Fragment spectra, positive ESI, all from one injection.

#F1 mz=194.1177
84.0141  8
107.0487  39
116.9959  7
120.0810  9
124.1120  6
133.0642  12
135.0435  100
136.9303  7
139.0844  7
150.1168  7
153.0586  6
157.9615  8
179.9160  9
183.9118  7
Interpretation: Ion formula C11H16NO2+; adduct and structure open. A better scan would help confirm this. Retention 267 s.
Peak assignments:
- 135.0435 C8H7O2+ loss of C3H9N
- 133.0642 C9H9O+ loss of C2H7NO
- 124.1120 C8H14N+ loss of C3H2O2
- 120.0810 C8H10N+ loss of C3H6O2
- 107.0487 C7H7O+ loss of C4H9NO
Ranked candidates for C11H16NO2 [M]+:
- 0.24 (4-carboxyphenyl)methyl-trimethylazanium, C[N+](C)(C)Cc1ccc(C(=O)O)cc1
- 0.76 other

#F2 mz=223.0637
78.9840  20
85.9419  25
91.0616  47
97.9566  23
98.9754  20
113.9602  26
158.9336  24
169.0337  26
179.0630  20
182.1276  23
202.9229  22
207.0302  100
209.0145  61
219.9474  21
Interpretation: Tentative composition C9H19S3+. A better scan would help confirm this. Much of the strong signal is not assigned to this ion. Retention 270 s.

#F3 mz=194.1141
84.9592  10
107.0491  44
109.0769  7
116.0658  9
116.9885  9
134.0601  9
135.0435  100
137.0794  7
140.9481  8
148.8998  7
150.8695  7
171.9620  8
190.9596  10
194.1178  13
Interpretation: No confident formula. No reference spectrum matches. Retention 275 s.

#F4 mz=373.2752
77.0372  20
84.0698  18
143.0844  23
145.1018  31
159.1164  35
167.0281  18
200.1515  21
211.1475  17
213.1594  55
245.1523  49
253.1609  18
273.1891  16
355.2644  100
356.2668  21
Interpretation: Tentative composition C24H37O3+. Much of the strong signal is not assigned to this ion. Retention 287 s.

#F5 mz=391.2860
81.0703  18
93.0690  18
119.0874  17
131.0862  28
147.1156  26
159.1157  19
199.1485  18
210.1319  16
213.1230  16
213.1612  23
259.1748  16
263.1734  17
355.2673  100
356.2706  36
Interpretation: Ion formula C24H39O4+; adduct and structure open. Much of the strong signal is not assigned to this ion. Retention 288 s.

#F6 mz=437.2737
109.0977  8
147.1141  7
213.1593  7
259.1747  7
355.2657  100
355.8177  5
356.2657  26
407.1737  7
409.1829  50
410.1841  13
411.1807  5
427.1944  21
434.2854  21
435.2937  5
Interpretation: Tentative composition C25H41O4S+. A better scan would help confirm this. Much of the strong signal is not assigned to this ion. Retention 293 s.

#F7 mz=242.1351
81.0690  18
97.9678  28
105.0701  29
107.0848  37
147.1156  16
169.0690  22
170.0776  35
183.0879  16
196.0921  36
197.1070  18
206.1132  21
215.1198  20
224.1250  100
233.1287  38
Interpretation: Losses from the precursor: H2O to 224.1250, 2 H2O to 206.1132, C2H6O to 196.0921. No confident formula. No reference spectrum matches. Retention 294 s.

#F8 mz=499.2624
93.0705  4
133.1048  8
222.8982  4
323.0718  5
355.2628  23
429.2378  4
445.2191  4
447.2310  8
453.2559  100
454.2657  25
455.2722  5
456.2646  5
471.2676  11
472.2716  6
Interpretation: Losses from the precursor: CO to 471.2676, CH2O2 to 453.2559. Candidate ion formulas, none certain: C28H39N2O4S+ (75% of fragment height). If right, neutral C28H38N2O4S, [M+H]+. If C28H39N2O4S+: main product ions: 471.2676 C27H39N2O3S+, 455.2722 C27H39N2O2S+, 453.2559 C27H37N2O2S+, 447.2310 C24H35N2O4S+, 355.2628 C24H35O2+, 133.1048 C7H17S+. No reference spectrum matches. Retention 295 s.

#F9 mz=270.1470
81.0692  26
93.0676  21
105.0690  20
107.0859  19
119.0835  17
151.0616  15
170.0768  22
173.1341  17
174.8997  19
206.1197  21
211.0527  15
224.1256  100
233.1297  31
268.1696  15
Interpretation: Tentative composition C17H20NO2+. A better scan would help confirm this. Much of the strong signal is not assigned to this ion. Retention 295 s.

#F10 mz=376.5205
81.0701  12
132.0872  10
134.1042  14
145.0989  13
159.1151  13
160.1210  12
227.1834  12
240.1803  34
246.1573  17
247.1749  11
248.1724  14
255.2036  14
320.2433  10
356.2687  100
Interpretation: Low-mass fragments fit 81.0701 C6H9+. No confident formula. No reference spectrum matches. Retention 299 s.

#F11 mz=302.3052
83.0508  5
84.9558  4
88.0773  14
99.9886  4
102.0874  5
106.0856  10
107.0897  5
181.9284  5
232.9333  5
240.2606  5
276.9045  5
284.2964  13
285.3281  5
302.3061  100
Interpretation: Ion formula C18H40NO2+; adduct and structure open. Retention 305 s.

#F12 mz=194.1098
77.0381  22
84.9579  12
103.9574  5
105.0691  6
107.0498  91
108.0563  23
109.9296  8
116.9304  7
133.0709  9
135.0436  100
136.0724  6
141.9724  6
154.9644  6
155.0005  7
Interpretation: No confident formula. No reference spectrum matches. Retention 309 s.

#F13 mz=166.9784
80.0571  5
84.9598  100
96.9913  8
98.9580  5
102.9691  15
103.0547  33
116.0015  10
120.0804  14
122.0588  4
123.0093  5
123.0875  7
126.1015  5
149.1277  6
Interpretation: No confident formula. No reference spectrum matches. Retention 309 s.

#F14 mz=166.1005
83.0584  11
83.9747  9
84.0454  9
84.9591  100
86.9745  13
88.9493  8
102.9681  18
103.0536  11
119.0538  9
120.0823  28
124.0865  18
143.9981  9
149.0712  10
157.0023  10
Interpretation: No confident formula. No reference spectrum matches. Retention 320 s.

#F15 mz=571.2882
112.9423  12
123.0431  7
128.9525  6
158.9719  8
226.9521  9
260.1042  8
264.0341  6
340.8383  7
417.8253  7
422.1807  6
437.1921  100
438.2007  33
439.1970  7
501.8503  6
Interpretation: Tentative composition C32H43O9+. A better scan would help confirm this. Retention 332 s.

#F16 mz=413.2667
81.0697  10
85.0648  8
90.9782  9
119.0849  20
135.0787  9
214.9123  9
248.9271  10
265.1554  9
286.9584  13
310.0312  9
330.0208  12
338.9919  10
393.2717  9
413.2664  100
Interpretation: Tentative composition C24H38NaO4+. Retention 338 s.

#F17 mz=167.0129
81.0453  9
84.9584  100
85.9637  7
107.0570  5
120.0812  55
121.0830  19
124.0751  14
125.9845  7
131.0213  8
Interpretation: Likely calcium adduct ion: CaC5H7N2O2+. A better scan would help confirm this. Retention 342 s.

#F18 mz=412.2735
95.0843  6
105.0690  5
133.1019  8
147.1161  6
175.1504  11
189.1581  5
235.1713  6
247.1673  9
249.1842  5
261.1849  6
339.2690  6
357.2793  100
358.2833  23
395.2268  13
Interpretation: Low-mass fragments fit 147.1161 C11H15+, 133.1019 C10H13+, 105.0690 C8H9+. No confident formula. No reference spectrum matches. Retention 356 s.

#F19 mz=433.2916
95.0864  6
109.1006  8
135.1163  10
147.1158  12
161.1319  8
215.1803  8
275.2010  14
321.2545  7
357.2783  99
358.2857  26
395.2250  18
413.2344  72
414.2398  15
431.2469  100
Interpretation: Ion formula C24H42NaO5+; adduct and structure open. Another ion of the same compound would help confirm this. Much of the strong signal is not assigned to this ion. Retention 357 s.

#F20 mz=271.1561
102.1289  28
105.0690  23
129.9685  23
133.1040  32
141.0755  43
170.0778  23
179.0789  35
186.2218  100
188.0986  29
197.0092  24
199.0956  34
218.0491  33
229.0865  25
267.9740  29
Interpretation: Low-mass fragments fit 105.0690 C8H9+. No confident formula. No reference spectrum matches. Retention 358 s.

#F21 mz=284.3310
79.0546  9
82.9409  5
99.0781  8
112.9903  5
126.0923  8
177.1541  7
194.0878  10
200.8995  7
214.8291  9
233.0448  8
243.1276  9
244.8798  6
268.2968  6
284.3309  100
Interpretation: Tentative composition C19H42N+. A better scan would help confirm this. Retention 369 s.

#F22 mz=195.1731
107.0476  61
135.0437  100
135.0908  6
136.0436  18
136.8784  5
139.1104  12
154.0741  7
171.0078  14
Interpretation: Tentative composition C13H23O+. A better scan would help confirm this. Much of the strong signal is not assigned to this ion. Retention 369 s.

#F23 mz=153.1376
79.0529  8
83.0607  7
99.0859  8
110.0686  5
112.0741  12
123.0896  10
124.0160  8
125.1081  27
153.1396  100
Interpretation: Tentative composition C9H17N2+. A better scan would help confirm this. Retention 371 s.

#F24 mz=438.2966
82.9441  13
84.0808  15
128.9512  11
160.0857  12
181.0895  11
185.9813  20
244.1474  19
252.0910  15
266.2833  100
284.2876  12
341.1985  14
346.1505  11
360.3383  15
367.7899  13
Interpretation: A weak lead: LPE O-16:1, C21H44NO6P, [M+H]+. Retention 378 s.

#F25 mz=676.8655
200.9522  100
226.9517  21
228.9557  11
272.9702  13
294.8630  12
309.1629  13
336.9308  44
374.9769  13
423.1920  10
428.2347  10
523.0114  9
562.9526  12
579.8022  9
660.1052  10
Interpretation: Reads as inorganic or metal-containing ion. Retention 384 s.

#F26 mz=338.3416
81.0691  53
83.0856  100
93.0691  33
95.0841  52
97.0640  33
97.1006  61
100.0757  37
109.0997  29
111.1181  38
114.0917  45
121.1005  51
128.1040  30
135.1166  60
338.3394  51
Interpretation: Ion C22H44NO+, likely [M+H]+ of C22H43NO; structure open. Likely class: Fatty Acyls. Retention 386 s.
Peak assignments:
- 338.3394 C22H44NO+ (precursor)
- 135.1166 C10H15+
- 121.1005 C9H13+
- 114.0917 C6H12NO+
- 100.0757 C5H10NO+
- 97.1006 C7H13+
- 97.0640 C6H9O+
- 93.0691 C7H9+
- 83.0856 C6H11+
- 81.0691 C6H9+

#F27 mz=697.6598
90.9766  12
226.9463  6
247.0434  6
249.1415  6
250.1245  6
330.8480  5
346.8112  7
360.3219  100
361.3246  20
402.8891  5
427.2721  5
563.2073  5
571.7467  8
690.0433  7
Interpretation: Ion formula C44H86N2NaO2+; adduct and structure open. A better scan would help confirm this. Retention 387 s.
Peak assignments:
- 360.3219 C22H43NNaO+

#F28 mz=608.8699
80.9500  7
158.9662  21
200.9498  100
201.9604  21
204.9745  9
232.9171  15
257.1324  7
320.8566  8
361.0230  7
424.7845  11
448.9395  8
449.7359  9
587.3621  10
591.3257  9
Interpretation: Reads as inorganic or metal-containing ion. Retention 389 s.

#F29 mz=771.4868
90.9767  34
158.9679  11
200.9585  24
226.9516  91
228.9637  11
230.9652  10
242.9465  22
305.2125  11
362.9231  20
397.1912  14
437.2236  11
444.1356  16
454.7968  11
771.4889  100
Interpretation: Tentative composition C40H72N2O10P+. A better scan would help confirm this. Much of the strong signal is not assigned to this ion. Retention 394 s.

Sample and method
Source given for the study: multiple bacteria species
Instrument: maXis
Preparation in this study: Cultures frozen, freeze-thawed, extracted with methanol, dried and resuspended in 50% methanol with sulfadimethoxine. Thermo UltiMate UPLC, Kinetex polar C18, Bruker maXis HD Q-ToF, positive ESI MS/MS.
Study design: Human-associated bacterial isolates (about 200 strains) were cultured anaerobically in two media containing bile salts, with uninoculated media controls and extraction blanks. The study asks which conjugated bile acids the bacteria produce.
Run details: medium: reinforced clostridial medium with bile salts; strain: Fusobacterium sp. CM22; method: polar C18 reverse phase, positive ESI, maXis Q-ToF; extract: methanol; material: bacterial culture; time: 72 h anaerobic incubation
Project: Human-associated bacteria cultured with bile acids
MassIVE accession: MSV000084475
